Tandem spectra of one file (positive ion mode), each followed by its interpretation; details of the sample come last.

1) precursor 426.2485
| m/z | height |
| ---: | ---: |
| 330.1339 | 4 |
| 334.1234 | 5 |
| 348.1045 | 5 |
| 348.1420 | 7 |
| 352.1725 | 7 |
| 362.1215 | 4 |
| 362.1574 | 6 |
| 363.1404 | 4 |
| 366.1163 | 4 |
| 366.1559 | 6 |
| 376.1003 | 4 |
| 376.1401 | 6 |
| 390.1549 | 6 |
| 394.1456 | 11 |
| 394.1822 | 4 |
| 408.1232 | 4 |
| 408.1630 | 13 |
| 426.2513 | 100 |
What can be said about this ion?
Not annotated. It comes off at 240 s.

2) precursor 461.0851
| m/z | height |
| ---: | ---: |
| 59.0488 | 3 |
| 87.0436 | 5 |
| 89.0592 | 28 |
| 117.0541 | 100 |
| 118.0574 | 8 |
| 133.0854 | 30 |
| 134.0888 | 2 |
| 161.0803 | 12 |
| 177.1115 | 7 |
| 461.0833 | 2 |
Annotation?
Small ions: 161.0803 C7H13O4+, 133.0854 C6H13O3+, 117.0541 C5H9O3+, 89.0592 C4H9O2+. Possible markers: 133.0854 (polyethylene glycol unit), 89.0592 (polyethylene glycol unit). Ranked ion formulas (unconfirmed): C25H17O9+ 0.24. It comes off at 246 s.

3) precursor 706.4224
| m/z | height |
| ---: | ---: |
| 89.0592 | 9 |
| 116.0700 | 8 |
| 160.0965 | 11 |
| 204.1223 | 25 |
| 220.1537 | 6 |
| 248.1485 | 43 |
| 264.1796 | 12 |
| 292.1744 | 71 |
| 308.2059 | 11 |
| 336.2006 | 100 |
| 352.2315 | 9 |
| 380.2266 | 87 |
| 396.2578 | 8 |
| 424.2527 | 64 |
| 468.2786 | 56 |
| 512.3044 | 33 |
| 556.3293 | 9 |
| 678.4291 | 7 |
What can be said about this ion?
Small ions: 160.0965 C7H14NO3+, 116.0700 C5H10NO2+, 89.0592 C4H9O2+. Ranked ion formulas (unconfirmed): C31H64NO16+ 0.42. It comes off at 256 s.

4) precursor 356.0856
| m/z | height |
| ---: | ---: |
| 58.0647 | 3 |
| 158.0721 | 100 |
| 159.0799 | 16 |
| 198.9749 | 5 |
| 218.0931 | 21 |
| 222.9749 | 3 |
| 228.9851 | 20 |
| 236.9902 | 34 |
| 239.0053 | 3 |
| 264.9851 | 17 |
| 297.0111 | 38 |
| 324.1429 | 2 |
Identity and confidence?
Precursor loses C3H9N to 297.0111. Ranked ion formulas (unconfirmed): C16H23BrNO3+ 0.16. It comes off at 271 s.

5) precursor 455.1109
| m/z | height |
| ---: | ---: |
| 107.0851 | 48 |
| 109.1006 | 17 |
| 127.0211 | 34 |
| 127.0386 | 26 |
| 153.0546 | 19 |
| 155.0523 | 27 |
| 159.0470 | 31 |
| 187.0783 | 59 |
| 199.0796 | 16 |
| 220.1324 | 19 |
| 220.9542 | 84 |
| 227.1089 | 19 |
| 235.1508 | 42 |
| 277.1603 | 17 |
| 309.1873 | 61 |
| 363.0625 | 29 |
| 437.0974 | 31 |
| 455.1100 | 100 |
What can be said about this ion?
Small ions: 127.0386 C6H7O3+, 109.1006 C8H13+, 107.0851 C8H11+. It comes off at 272 s.

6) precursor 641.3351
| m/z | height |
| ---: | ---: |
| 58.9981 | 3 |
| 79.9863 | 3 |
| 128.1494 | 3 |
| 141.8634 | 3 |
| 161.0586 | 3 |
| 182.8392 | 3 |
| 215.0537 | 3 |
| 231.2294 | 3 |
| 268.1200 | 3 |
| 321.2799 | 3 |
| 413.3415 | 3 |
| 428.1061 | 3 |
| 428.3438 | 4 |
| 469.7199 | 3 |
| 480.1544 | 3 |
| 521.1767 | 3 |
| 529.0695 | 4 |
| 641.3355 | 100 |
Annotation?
Ion formula C27H54NaO15+; adduct and structure open. This ion alone may not settle the call. It comes off at 287 s.

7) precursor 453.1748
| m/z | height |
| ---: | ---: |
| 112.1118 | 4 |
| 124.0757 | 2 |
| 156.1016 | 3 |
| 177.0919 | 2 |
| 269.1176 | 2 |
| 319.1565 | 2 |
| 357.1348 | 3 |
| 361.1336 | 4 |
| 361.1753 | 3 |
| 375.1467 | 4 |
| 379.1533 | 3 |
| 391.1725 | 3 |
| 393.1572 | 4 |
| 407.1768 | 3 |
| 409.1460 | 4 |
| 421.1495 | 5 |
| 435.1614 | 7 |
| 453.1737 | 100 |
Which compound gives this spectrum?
Tentative composition C22H29O10+. This spectrum alone may not be enough to confirm it. It comes off at 315 s.

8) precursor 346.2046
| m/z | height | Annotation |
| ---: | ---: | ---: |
| 110.0594 | 12 | C6H8NO+ |
| 117.0362 | 5 | C5H9OS+ |
| 128.0700 | 17 | C6H10NO2+ |
| 135.1169 | 11 | C10H15+ |
| 158.0629 | 25 | C7H12NOS+ |
| 159.0476 | 9 | C7H11O2S+ |
| 176.0733 | 100 | C7H14NO2S+ |
| 194.0838 | 97 | C7H16NO3S+ |
| 286.1113 | 9 |  |
| 286.1471 | 16 |  |
| 298.2003 | 51 | C16H28NO4+ |
| 300.1649 | 7 |  |
| 314.1043 | 10 |  |
| 314.1408 | 16 |  |
| 328.1592 | 7 |  |
| 328.1940 | 30 |  |
| 329.1744 | 5 |  |
| 346.2022 | 85 | C17H32NO4S+ precursor |
Best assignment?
Tentative composition C17H32NO4S+. It comes off at 430 s.

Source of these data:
Source given for the study: environmental samples
MS platform: LTQ Orbitrap Elite
Material: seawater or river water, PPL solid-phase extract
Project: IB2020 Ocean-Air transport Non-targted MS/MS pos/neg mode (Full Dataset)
